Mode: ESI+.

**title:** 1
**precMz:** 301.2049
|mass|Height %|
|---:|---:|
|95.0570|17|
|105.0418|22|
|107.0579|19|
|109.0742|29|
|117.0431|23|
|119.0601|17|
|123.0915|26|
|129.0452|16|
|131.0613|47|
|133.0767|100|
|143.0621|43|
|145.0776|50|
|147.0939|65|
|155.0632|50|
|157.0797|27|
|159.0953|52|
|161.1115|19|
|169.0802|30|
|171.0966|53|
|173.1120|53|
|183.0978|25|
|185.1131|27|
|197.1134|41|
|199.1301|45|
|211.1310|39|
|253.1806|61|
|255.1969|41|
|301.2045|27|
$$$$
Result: By mass alone: 123.0915 C7H11N2+. It comes off at 4.7 min.

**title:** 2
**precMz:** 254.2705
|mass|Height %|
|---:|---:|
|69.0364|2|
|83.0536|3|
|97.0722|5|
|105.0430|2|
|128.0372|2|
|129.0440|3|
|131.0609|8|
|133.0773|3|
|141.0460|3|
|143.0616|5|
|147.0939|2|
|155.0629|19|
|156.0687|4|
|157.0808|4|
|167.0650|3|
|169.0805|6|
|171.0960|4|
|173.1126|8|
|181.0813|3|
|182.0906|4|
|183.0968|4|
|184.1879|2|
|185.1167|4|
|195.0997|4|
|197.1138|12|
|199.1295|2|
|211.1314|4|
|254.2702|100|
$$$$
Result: Unknown. It comes off at 4.7 min.

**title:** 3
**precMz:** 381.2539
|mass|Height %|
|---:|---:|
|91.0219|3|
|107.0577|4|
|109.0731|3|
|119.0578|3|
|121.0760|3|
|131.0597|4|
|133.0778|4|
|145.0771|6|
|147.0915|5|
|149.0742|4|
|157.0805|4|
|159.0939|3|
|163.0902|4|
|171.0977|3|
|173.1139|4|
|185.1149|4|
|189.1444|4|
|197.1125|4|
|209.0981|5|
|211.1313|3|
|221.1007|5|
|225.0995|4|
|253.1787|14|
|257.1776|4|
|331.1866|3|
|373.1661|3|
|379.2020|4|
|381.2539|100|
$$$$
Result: By mass alone: 147.0915 C9H11N2+, 121.0760 C7H9N2+. It comes off at 4.7 min.

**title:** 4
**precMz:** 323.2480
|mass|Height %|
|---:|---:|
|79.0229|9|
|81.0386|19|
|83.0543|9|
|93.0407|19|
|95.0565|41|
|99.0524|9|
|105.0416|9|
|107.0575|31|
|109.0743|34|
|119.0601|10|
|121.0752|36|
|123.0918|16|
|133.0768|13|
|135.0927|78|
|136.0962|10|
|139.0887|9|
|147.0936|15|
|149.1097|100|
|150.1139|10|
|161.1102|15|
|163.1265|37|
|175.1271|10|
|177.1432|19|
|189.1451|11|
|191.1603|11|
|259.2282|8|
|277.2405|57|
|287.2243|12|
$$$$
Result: By mass alone: 123.0918 C7H11N2+, 119.0601 C7H7N2+. It comes off at 4.9 min.

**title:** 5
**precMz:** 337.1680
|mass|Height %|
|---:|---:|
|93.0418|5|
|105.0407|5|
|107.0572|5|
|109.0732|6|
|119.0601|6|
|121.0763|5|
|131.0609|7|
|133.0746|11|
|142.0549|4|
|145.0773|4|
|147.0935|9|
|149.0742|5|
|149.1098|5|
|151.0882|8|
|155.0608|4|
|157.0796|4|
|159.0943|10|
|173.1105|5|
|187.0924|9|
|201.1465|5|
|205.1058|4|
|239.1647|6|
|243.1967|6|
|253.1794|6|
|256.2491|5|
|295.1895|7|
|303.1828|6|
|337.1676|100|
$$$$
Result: By mass alone: 155.0608 C10H7N2+, 131.0609 C8H7N2+, 121.0763 C7H9N2+, 119.0601 C7H7N2+. It comes off at 4.9 min.

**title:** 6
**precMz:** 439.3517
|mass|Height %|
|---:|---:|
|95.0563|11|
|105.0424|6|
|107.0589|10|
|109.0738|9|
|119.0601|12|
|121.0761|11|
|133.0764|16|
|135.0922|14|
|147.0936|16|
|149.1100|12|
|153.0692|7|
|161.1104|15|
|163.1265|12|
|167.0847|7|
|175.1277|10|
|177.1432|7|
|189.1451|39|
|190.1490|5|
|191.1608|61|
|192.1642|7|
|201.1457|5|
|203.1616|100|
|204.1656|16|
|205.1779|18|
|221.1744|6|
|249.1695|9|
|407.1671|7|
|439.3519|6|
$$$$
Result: By mass alone: 121.0761 C7H9N2+, 119.0601 C7H7N2+. It comes off at 4.9 min.

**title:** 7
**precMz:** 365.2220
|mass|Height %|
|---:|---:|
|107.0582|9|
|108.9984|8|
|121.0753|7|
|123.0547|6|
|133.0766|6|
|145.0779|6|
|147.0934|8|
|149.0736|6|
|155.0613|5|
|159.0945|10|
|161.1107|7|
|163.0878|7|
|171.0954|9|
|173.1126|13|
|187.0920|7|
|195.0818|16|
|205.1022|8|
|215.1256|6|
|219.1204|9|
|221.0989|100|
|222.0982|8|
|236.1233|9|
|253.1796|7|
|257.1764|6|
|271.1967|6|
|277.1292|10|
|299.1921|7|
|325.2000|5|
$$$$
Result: Candidate ion formulas, none certain: C15H33N4O4S+ (score 0.29, explains 42%). It comes off at 5.0 min.

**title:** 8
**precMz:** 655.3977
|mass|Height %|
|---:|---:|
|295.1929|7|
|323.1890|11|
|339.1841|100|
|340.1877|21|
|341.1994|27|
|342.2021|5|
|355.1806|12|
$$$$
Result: Ion formula C40H56NaO6+; adduct and structure open. Much of the strong signal is not assigned to this ion. It comes off at 5.0 min.

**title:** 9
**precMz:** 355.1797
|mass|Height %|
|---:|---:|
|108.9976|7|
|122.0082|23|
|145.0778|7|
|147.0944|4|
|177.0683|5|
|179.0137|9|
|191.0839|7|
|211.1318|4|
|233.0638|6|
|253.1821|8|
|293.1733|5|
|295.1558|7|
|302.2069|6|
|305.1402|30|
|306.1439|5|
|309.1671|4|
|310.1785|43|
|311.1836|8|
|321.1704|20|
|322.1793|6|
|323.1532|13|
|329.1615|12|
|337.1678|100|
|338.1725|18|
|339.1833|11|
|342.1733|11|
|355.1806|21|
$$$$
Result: Neutral losses: H2O to 337.1678, CH4O to 323.1532. It comes off at 5.0 min.

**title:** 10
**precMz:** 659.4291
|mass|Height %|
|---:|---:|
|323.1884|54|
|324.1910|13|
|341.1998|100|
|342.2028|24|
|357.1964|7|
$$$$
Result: Best ion formula, uncertain: C40H60NaO6+. Much of the strong signal is not assigned to this ion. It comes off at 5.1 min.

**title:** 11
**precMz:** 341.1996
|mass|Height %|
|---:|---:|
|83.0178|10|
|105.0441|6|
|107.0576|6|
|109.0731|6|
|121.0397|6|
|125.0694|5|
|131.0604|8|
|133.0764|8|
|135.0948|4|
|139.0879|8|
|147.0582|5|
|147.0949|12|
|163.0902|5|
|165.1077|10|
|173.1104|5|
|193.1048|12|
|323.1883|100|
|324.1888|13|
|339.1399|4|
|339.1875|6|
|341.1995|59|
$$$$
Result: Neutral losses: H2O to 323.1883. By mass alone: 131.0604 C8H7N2+. Candidate ion formulas, none certain: C17H30N2O3P+ (score 0.09, explains 39%). It comes off at 5.1 min.

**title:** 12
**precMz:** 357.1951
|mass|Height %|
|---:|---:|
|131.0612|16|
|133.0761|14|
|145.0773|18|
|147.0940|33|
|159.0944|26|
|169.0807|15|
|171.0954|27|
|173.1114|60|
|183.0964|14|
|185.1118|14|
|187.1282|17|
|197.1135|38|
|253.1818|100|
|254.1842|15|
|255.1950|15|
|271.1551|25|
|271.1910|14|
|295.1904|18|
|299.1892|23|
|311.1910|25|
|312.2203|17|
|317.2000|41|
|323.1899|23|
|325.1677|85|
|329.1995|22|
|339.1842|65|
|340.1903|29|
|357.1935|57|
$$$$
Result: Neutral losses: H2O to 339.1842, CO to 329.1995, CH4O to 325.1677. It comes off at 5.2 min.

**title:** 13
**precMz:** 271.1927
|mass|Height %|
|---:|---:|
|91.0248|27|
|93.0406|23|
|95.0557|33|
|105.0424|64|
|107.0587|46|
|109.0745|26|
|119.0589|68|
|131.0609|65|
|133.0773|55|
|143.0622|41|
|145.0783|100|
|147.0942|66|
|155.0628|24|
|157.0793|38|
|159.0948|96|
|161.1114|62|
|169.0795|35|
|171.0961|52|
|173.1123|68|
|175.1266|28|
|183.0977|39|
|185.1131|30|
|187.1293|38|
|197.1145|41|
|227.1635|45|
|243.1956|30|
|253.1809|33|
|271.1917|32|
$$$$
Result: Neutral losses: H2O to 253.1809. By mass alone: 131.0609 C8H7N2+. It comes off at 5.2 min.

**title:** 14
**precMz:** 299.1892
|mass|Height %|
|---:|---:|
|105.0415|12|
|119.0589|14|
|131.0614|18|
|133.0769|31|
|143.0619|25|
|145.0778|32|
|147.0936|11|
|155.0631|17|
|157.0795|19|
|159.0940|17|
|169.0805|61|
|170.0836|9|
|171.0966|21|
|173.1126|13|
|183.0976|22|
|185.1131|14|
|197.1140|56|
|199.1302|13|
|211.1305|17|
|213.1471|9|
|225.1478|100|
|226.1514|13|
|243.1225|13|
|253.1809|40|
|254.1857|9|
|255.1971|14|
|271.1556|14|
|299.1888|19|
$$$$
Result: No confident match or formula. It comes off at 5.2 min.

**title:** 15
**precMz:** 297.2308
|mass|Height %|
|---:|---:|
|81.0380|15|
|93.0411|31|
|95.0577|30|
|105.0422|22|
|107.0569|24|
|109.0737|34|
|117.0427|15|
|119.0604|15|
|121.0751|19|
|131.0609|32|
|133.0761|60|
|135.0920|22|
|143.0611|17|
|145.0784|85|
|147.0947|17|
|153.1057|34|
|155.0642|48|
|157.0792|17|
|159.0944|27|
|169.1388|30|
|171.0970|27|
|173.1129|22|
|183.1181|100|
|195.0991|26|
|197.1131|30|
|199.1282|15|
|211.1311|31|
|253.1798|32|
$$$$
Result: By mass alone: 135.0920 C8H11N2+, 119.0604 C7H7N2+. It comes off at 5.4 min.

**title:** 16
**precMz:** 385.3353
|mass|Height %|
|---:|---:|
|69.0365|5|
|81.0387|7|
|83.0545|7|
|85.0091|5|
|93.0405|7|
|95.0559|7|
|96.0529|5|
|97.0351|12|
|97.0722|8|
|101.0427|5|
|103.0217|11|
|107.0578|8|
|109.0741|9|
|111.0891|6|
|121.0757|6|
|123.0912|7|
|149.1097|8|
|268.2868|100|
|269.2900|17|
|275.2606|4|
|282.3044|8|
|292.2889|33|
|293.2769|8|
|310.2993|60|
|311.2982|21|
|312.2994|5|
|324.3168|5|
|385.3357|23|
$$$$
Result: By mass alone: 123.0912 C7H11N2+, 121.0757 C7H9N2+. It comes off at 5.4 min.

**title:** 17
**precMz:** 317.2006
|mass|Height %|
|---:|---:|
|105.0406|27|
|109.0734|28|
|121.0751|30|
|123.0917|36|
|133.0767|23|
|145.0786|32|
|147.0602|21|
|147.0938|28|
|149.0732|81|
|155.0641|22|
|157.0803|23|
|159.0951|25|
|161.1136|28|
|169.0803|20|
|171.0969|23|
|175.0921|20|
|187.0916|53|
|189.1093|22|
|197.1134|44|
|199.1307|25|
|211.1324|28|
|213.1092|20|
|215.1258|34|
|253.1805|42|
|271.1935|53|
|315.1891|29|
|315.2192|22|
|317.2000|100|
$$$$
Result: Neutral losses: CH2O2 to 271.1935. By mass alone: 123.0917 C7H11N2+. It comes off at 5.6 min.

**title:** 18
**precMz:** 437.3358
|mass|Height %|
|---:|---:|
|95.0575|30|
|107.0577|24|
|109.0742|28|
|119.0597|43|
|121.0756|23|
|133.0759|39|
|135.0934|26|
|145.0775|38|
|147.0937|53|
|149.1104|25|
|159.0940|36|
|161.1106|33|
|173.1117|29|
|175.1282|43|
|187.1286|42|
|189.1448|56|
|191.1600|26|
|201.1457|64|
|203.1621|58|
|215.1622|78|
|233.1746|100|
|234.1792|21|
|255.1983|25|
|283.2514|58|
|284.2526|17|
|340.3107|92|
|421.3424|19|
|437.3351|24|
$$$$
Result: By mass alone: 121.0756 C7H9N2+. It comes off at 5.6 min.

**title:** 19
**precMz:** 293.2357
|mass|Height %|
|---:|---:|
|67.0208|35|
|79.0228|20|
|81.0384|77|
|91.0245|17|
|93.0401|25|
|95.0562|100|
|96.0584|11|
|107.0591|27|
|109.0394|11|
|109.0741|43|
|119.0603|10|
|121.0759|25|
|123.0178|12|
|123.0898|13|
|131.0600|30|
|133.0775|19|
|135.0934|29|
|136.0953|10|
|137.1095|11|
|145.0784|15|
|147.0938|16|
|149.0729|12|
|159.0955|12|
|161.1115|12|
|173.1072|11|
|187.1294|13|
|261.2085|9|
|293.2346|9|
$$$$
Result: Not annotated. It comes off at 5.7 min.

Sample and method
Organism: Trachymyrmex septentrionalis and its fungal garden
Mass spectrometer: impact HD
Material: fungus garden
Latitude and longitude as deposited: 34.61 N, 78.62 W
Extract: dichloromethane:methanol 2:1
Data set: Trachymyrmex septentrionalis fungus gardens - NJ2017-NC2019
